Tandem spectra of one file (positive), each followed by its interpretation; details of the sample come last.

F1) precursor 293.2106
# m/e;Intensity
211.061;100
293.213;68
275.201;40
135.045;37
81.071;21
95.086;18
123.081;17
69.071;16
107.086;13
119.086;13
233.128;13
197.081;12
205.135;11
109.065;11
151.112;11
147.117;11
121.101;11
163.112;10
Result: The ion is C18H29O3+. Confidence 0.99. Retention 11.7 min.
Peaks: 69.071 C5H9+; 81.071 C6H9+; 95.086 C7H11+; 107.086 C8H11+; 109.065 C7H9O+; 119.086 C9H11+; 121.101 C9H13+; 123.081 C8H11O+; 135.045 C8H7O2+; 147.117 C11H15+; 151.112 C10H15O+; 163.112 C11H15O+; 275.201 C18H27O2+ (loss of H2O); 293.213 C18H29O3+ (precursor)

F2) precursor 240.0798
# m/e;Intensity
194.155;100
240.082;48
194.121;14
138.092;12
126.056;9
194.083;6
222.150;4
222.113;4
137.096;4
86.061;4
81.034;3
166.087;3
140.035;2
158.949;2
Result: Low-mass fragments fit 138.092 C8H12NO+, 126.056 C6H8NO2+. Retention 11.6 min.

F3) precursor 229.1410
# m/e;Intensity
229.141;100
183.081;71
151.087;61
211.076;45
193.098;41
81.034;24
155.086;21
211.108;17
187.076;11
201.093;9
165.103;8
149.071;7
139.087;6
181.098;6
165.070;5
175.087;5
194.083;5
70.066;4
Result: No annotation. Retention 11.6 min.

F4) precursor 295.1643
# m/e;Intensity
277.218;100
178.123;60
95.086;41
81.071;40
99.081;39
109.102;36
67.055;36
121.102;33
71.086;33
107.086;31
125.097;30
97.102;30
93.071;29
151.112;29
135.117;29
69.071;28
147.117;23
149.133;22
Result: Low-mass fragments fit 151.112 C10H15O+, 149.133 C11H17+, 147.117 C11H15+, 135.117 C10H15+, 125.097 C8H13O+, 121.102 C9H13+, 109.102 C8H13+, 107.086 C8H11+, 99.081 C6H11O+, 97.102 C7H13+, 95.086 C7H11+, 93.071 C7H9+, 81.071 C6H9+, 71.086 C5H11+, 69.071 C5H9+, 67.055 C5H7+. Retention 11.6 min.

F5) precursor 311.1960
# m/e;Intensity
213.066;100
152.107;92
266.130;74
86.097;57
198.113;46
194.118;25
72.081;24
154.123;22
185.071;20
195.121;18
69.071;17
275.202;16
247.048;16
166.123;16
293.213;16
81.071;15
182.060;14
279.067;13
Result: Low-mass fragments fit 166.123 C10H16NO+, 152.107 C9H14NO+, 86.097 C5H12N+, 81.071 C6H9+, 72.081 C4H10N+, 69.071 C5H9+. Commonly read as 86.097 (leucine or isoleucine immonium), though other structures fit. Retention 11.6 min.

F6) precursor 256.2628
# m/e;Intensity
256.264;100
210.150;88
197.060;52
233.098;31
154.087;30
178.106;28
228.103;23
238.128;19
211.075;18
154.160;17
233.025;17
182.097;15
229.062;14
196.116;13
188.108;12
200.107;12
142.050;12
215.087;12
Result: Low-mass fragments fit 154.160 C10H20N+. Retention 11.6 min.

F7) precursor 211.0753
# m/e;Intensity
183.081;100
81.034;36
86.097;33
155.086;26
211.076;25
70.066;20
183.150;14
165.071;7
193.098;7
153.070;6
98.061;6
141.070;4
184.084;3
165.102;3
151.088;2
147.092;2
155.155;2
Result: Neutral losses: CO to 183.081. Low-mass fragments fit 155.086 C12H11+, 86.097 C5H12N+, 81.034 C5H5O+, 70.066 C4H8N+. Commonly read as 86.097 (leucine or isoleucine immonium), 70.066 (proline immonium), though other structures fit. Retention 11.6 min.

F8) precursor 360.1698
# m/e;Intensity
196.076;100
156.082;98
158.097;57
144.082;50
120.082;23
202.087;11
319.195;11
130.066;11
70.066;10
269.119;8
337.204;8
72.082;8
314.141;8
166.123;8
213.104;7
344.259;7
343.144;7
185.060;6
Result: Tentative formulas, best first: C22H22N3O2+ (76% of fragment height). Top candidate: [M+H]+ of C22H21N3O2. If C22H22N3O2+: fragment formulas: 343.144 C22H19N2O2+, 213.104 C13H13N2O+, 202.087 C12H12NO2+, 196.076 C13H10NO+, 185.060 C12H9O2+, 166.123 C10H16NO+, 158.097 C11H12N+, 156.082 C11H10N+, 144.082 C10H10N+, 130.066 C9H8N+, 120.082 C8H10N+, 72.082 C4H10N+, 70.066 C4H8N+. Retention 11.6 min.

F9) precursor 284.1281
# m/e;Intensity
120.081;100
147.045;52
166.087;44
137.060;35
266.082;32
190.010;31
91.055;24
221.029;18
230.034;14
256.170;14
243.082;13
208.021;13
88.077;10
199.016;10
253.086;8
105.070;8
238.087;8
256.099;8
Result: C17H18NO3+; most likely C17H17NO3 as [M+H]+. No structure assigned. Confidence 0.84. Retention 11.7 min.
Peaks: 88.077 C4H10NO+; 91.055 C7H7+; 105.070 C8H9+; 120.081 C8H10N+; 137.060 C8H9O2+; 147.045 C9H7O2+; 166.087 C9H12NO2+; 238.087 C15H12NO2+ (loss of C2H6O); 253.086 C16H13O3+ (loss of CH5N)

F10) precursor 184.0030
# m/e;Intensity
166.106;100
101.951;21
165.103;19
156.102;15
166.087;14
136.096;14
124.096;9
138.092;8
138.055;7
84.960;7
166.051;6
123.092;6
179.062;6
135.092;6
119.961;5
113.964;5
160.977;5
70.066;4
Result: Not annotated. Retention 11.6 min.

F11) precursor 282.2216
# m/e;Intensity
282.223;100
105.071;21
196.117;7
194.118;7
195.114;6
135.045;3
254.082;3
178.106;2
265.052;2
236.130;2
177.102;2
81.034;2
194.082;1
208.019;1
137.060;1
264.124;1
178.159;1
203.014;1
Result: Low-mass fragments fit 105.071 C8H9+, 81.034 C5H5O+. Retention 11.6 min.

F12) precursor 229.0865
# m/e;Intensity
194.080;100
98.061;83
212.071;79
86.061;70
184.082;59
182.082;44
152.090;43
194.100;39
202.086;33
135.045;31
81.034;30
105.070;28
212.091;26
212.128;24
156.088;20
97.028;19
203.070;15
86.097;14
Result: Low-mass fragments fit 105.070 C8H9+, 98.061 C5H8NO+, 86.097 C5H12N+, 86.061 C4H8NO+, 81.034 C5H5O+. Retention 11.6 min.

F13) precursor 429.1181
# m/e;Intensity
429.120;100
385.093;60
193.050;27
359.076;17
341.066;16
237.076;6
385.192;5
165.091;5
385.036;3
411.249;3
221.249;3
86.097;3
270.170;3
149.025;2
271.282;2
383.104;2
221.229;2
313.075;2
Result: C22H21O9+; most likely C22H20O9 as [M+H]+. No structure assigned. Class: Carboxylic acids and derivatives. Confidence 0.79. Retention 11.6 min.
Peaks: 149.025 C8H5O3+; 165.091 C10H13O2+; 193.050 C10H9O4+; 237.076 C12H13O5+; 341.066 C18H13O7+ (loss of C4H8O2); 385.093 C20H17O8+ (loss of C2H4O); 429.120 C22H21O9+ (precursor)
Structure candidates for C22H20O9 [M+H]+, most likely first: O=C1OCCOCCOC(=O)c2cccc(c2)C(=O)OCCOC(=O)c2cccc1c2, p=0.27; O=C1OCCOCCOC(=O)c2ccc(cc2)C(=O)OCCOC(=O)c2ccc1cc2, p=0.27; something else, p=0.46

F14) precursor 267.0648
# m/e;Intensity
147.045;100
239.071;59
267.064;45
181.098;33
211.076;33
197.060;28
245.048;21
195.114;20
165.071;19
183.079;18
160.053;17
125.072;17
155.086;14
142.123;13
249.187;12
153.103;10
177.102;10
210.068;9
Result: Best ion formula, uncertain: C16H11O4+. Confidence 0.72. Retention 11.6 min.
Peaks: 147.045 C9H7O2+; 160.053 C10H8O2+•; 165.071 C13H9+; 197.060 C13H9O2+ (loss of C3H2O2); 211.076 C14H11O2+ (loss of C2O2); 239.071 C15H11O3+ (loss of CO); 267.064 C16H11O4+ (precursor)

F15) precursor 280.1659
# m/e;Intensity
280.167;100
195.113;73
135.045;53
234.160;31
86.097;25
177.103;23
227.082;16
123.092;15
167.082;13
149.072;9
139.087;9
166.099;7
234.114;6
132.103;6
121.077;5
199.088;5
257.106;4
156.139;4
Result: Best ion formula, uncertain: C14H22N3O3+. Confidence 0.63. Retention 11.7 min.
Peaks: 86.097 C5H12N+; 121.077 C7H9N2+; 123.092 C7H11N2+; 132.103 C6H14NO2+; 135.045 C8H7O2+; 139.087 C7H11N2O+; 149.072 C8H9N2O+; 156.139 C9H18NO+; 166.099 C8H12N3O+; 167.082 C8H11N2O2+; 177.103 C10H13N2O+; 195.113 C10H15N2O2+ (loss of C4H7NO); 199.088 C12H11N2O+ (loss of C2H11NO2); 234.114 C13H16NO3+ (loss of CH6N2); 234.160 C13H20N3O+ (loss of CH2O2); 280.167 C14H22N3O3+ (precursor)

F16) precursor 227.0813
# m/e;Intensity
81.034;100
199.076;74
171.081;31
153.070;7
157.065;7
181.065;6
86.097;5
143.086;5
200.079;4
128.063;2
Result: C13H11N2O2+; most likely C13H10N2O2 as [M+H]+. No structure assigned. Confidence 0.71. Retention 11.6 min.
Peaks: 81.034 C5H5O+; 143.086 C11H11+ (loss of C2N2O2); 153.070 C12H9+ (loss of CH2N2O2); 157.065 C11H9O+ (loss of C2H2N2O); 171.081 C12H11O+ (loss of CN2O)

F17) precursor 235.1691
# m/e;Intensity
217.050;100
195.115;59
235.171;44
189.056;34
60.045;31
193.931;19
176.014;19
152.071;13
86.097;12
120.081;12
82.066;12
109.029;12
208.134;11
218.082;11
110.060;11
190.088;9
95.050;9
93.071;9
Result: Low-mass fragments fit 109.029 C6H5O2+, 95.050 C6H7O+, 93.071 C7H9+, 86.097 C5H12N+. Retention 11.6 min.

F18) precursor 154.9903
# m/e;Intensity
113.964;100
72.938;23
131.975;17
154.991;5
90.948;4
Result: Reads as inorganic or metal-containing ion. Confidence 0.80. Retention 11.6 min.

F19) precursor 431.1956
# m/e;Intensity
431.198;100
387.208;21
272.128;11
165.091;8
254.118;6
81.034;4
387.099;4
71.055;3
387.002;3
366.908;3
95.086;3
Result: Best ion formula, uncertain: C26H27N2O4+. This ion alone may not settle the call. Confidence 0.70. Retention 11.6 min.
Peaks: 81.034 C5H5O+; 95.086 C7H11+; 165.091 C10H13O2+; 254.118 C16H16NO2+; 272.128 C16H18NO3+; 387.208 C25H27N2O2+ (loss of CO2); 431.198 C26H27N2O4+ (precursor)

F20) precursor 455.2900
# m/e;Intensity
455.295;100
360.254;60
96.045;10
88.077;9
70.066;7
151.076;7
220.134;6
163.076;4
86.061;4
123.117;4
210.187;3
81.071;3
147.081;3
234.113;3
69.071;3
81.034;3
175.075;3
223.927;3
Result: C27H39N2O4+; most likely C27H38N2O4 as [M+H]+. No structure assigned. Confidence 0.80. Retention 11.6 min.
Peaks: 69.071 C5H9+; 70.066 C4H8N+; 81.034 C5H5O+; 81.071 C6H9+; 86.061 C4H8NO+; 88.077 C4H10NO+; 96.045 C5H6NO+; 123.117 C9H15+; 147.081 C10H11O+; 151.076 C9H11O2+; 163.076 C10H11O2+; 210.187 C13H24NO+; 220.134 C13H18NO2+; 234.113 C13H16NO3+; 360.254 C22H34NO3+ (loss of C5H5NO); 455.295 C27H39N2O4+ (precursor)

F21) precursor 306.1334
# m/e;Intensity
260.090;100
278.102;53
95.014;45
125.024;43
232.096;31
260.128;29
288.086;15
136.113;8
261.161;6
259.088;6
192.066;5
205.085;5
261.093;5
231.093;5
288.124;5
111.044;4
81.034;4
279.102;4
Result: C16H20NO5+; most likely C16H19NO5 as [M+H]+. No structure assigned. Retention 11.6 min.

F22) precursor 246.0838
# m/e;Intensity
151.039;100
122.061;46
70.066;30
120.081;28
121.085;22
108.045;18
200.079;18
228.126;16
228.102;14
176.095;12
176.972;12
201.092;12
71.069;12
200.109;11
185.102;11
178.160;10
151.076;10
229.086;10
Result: Neutral losses: CH2O2 to 200.079. Low-mass fragments fit 122.061 C7H8NO+, 120.081 C8H10N+, 108.045 C6H6NO+. Commonly read as 120.081 (phenylalanine immonium), though other structures fit. Retention 11.6 min.

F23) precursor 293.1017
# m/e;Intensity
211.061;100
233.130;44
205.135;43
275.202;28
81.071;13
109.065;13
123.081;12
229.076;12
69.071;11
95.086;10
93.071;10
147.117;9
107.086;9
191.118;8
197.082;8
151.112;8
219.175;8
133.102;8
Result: Best ion formula, uncertain: C15H17O6+. This spectrum alone may not be enough to confirm it. Confidence 0.55. Retention 11.6 min.
Peaks: 69.071 C5H9+; 81.071 C6H9+; 93.071 C7H9+; 95.086 C7H11+; 107.086 C8H11+; 109.065 C7H9O+; 123.081 C8H11O+; 133.102 C10H13+; 147.117 C11H15+; 197.082 C10H13O4+ (loss of C5H4O2); 211.061 C10H11O5+ (loss of C5H6O)

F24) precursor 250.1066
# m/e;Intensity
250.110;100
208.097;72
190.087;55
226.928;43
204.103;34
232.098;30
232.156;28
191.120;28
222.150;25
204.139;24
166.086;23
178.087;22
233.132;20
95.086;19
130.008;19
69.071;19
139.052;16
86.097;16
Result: Neutral losses: H2O to 232.098, C2H2O to 208.097, CH2O2 to 204.103, C2H4O2 to 190.087. Low-mass fragments fit 95.086 C7H11+, 86.097 C5H12N+, 69.071 C5H9+. Commonly read as 86.097 (leucine or isoleucine immonium), though other structures fit. Retention 11.7 min.

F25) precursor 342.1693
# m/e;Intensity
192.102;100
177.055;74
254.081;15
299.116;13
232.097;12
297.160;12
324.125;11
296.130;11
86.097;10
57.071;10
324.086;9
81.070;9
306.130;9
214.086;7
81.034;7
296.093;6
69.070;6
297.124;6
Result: Tentative formulas, best first: C20H24NO4+ (67% of fragment height). If C20H24NO4+: fragments: 296.130 C18H18NO3+, 232.097 C13H14NO3+, 214.086 C13H12NO2+, 192.102 C11H14NO2+, 177.055 C10H9O3+, 86.097 C5H12N+, 81.070 C6H9+, 81.034 C5H5O+, 69.070 C5H9+, 57.071 C4H9+. Retention 11.7 min.

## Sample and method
Source given for the study: cereal vinegar sediment (food)
MS platform: Q Exactive HF-X
Method: positive mode, HSS T3, Q Exactive HF-X
Material: cereal vinegar sediment
Extract: 80% methanol
Study: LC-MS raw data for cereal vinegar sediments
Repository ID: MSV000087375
